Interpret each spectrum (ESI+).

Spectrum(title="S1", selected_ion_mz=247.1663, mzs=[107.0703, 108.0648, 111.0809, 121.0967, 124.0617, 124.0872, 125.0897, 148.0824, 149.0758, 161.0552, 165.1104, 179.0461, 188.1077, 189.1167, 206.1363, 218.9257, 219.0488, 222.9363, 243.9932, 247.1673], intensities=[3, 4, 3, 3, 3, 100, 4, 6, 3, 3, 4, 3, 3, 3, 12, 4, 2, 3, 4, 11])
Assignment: Best ion formula, uncertain: C12H19N6+. The call may need more than this one scan. RT = 141 s.
Annotated peaks: 124.0872 = C6H10N3+ (loss of C6H9N3); 247.1673 = precursor

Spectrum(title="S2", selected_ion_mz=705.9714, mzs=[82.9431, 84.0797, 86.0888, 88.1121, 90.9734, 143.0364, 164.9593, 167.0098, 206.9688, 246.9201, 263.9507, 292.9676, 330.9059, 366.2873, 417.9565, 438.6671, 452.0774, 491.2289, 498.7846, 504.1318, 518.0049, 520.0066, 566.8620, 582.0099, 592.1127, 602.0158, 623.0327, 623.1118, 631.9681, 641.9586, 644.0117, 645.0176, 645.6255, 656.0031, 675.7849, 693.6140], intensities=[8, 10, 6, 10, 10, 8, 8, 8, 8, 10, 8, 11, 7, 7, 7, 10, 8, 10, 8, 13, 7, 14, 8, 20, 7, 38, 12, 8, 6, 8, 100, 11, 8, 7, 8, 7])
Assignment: Fragments with one fitting formula: 88.1121 C5H14N+, 84.0797 C5H10N+. RT = 39 s

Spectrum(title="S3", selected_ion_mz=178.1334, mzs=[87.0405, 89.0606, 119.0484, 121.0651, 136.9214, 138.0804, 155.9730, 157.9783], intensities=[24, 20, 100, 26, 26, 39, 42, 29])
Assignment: Best ion formula, uncertain: C10H16N3+. RT = 228 s

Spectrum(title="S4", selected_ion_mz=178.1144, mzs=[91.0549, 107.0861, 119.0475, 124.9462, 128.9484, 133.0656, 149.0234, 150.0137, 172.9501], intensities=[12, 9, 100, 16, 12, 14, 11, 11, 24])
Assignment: No annotation. RT = 122 s

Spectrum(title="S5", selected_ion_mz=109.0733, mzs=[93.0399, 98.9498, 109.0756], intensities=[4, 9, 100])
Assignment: Best ion formula, uncertain: C6H9N2+. RT = 609 s

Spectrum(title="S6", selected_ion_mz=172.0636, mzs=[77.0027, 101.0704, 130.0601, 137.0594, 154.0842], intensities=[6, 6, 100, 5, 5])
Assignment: Best ion formula, uncertain: C7H11ClN3+. Some main peaks are unassigned, so the spectrum may be mixed. RT = 543 s

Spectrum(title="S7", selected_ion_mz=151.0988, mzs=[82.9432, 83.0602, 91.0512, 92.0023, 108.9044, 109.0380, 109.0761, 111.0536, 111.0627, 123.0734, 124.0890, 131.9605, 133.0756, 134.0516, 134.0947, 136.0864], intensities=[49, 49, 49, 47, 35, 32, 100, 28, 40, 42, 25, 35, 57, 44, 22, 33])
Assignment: Fragments with one fitting formula: 109.0761 C6H9N2+, 83.0602 C4H7N2+. RT = 597 s

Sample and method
Acquired on: maXis
Study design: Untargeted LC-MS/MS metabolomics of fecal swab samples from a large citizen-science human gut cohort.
Run type: blank
Study: AmericanGut3K dataset
Keywords: Fecal
